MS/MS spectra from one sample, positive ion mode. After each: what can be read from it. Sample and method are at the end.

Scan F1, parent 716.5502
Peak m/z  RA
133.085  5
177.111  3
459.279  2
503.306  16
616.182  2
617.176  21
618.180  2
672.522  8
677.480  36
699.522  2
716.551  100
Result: C36H78NO12+; most likely C36H74O12 as [M+NH4]+. No structure assigned. RT = 2.3 min

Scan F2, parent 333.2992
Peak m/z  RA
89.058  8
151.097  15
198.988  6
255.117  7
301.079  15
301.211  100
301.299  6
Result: The ion is C19H41O4+. Another ion of the same compound would help confirm this. Much of the strong signal is not assigned to this ion. RT = 2.3 min

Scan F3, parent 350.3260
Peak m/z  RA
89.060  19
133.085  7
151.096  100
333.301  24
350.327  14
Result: Tentatively 2-[2-(2-tridecoxyethoxy)ethoxy]ethanol, CCCCCCCCCCCCCOCCOCCOCCO or a related isomer (C19H40O4, [M+NH4]+). RT = 2.3 min.
Annotated peaks: m/z 350.327 precursor; m/z 333.301 C19H41O4+; m/z 151.096 C6H15O4+
Structure candidates for C19H40O4 [M+NH4]+, most likely first: 0.51 2-[2-(2-tridecoxyethoxy)ethoxy]ethanol, CCCCCCCCCCCCCOCCOCCOCCO; 0.49 other

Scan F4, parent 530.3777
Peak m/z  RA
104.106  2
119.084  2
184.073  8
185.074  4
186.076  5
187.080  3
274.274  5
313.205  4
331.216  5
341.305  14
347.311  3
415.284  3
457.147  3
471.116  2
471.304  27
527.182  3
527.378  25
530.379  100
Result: Neutral losses: C3H9N to 471.304. Small ions: 104.106 C5H14NO+. RT = 2.3 min

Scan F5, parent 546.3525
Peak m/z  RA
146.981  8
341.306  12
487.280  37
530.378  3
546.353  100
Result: Probably LPC 18:0, C26H54NO7P, as [M+Na]+. RT = 2.3 min.
Annotated peaks: m/z 546.353 precursor; m/z 487.280 C23H45NaO7P+; m/z 341.306 C21H41O3+; m/z 146.981 C2H5NaO4P+

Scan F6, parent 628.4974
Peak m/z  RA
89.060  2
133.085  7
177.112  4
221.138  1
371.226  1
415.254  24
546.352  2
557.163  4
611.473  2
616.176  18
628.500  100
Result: Tentatively CCCCCCCCCCCCCCOCCOCCOCCOCCOCCOCCOCCOCCOCCO or a related isomer (C32H66O10, [M+NH4]+). RT = 2.3 min.
Annotated peaks: m/z 628.500 precursor; m/z 611.473 C32H67O10+; m/z 415.254 C18H39O10+; m/z 371.226 C16H35O9+; m/z 221.138 C10H21O5+; m/z 177.112 C8H17O4+; m/z 133.085 C6H13O3+; m/z 89.060 C4H9O2+
Structure candidates for C32H66O10 [M+NH4]+, most likely first: 0.40 CCCCCCCCCCCCCCOCCOCCOCCOCCOCCOCCOCCOCCOCCO; 0.04 CCCCCCCCCCCCC(C)OCCOCCOCCOCCOCCOCCOCCOCCOCCO (in silico); 0.56 other

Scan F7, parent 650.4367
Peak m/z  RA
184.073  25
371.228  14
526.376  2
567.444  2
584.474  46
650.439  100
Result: The ion is C33H65NO9P+. RT = 2.3 min

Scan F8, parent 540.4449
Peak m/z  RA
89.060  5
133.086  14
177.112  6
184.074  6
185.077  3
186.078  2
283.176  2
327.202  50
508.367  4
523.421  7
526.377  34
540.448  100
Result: C28H62NO8+; most likely C28H58O8 as [M+NH4]+. No structure assigned. RT = 2.4 min.
Annotated peaks: m/z 540.448 precursor; m/z 523.421 C28H59O8+; m/z 327.202 C14H31O8+; m/z 283.176 C12H27O7+; m/z 184.074 C9H12O4+•
Structure candidates for C28H58O8 [M+NH4]+, most likely first: 0.26 CCCCCCCCCCCCCCOCCOCCOCCOCCOCCOCCOCCO; 0.06 CCCCCCCCCCCCC(C)OCCOCCOCCOCCOCCOCCOCCO (in silico); 0.68 other

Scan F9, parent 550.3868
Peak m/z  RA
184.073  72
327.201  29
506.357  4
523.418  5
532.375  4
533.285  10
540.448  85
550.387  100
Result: The ion is C28H57NO7P+. RT = 2.4 min

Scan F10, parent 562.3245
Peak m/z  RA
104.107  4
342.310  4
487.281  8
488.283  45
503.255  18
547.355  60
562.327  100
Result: Tentative composition C26H54KNO7P+. RT = 2.5 min

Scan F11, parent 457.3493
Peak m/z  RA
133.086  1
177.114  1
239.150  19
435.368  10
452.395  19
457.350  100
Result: C24H50NaO6+; most likely C24H50O6 as [M+Na]+. No structure assigned. RT = 2.6 min

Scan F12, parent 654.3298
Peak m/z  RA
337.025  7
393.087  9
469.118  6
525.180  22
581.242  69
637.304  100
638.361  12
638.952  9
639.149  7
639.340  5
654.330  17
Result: [M+NH4]+ of C33H50O8P2; best candidate, uncertain: CC(C)(C)c1ccc(OP2(=O)OCC3(CO2)COP(=O)(Oc2ccc(C(C)(C)C)cc2C(C)(C)C)OC3)c(C(C)(C)C)c1. RT = 2.6 min.
Annotated peaks: m/z 654.330 precursor; m/z 637.304 C33H51O8P2+; m/z 581.242 C29H43O8P2+; m/z 525.180 C25H35O8P2+; m/z 469.118 C21H27O8P2+; m/z 393.087 C15H23O8P2+
Structure candidates for C33H50O8P2 [M+NH4]+, most likely first: 0.63 CC(C)(C)c1ccc(OP2(=O)OCC3(CO2)COP(=O)(Oc2ccc(C(C)(C)C)cc2C(C)(C)C)OC3)c(C(C)(C)C)c1; 0.37 other

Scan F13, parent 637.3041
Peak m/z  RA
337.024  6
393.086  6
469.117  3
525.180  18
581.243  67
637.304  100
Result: Tentative composition C33H51O8P2+. Another ion of the same compound would help confirm this. RT = 2.6 min.
Annotated peaks: m/z 637.304 precursor; m/z 581.243 C29H43O8P2+; m/z 525.180 C25H35O8P2+; m/z 469.117 C21H27O8P2+; m/z 393.086 C15H23O8P2+

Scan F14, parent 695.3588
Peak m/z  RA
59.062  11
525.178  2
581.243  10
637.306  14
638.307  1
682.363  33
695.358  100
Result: Tentative composition C35H57N2O8P2+. Another ion of the same compound would help confirm this. RT = 2.6 min

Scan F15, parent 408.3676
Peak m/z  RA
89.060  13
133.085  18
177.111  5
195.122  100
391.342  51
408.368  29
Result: Tentatively 2-[2-[2-(2-tetradecoxyethoxy)ethoxy]ethoxy]ethanol, CCCCCCCCCCCCCCOCCOCCOCCOCCO or a related isomer (C22H46O5, [M+NH4]+). RT = 2.7 min.
Annotated peaks: m/z 408.368 precursor; m/z 391.342 C22H47O5+; m/z 195.122 C8H19O5+
Structure candidates for C22H46O5 [M+NH4]+, most likely first: 0.51 2-[2-[2-(2-tetradecoxyethoxy)ethoxy]ethoxy]ethanol, CCCCCCCCCCCCCCOCCOCCOCCOCCO; 0.49 other

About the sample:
Study design: Mouse dams were fed control, Mediterranean or Western high-fat diets, with or without bisphenol A, before and during pregnancy and lactation. Offspring were weaned onto control diet and their plasma was profiled by untargeted LC-MS at 10 months. The study asks whether prenatal diet affects metabolic programming.
Sample metadata: run type: pooled QC
Study: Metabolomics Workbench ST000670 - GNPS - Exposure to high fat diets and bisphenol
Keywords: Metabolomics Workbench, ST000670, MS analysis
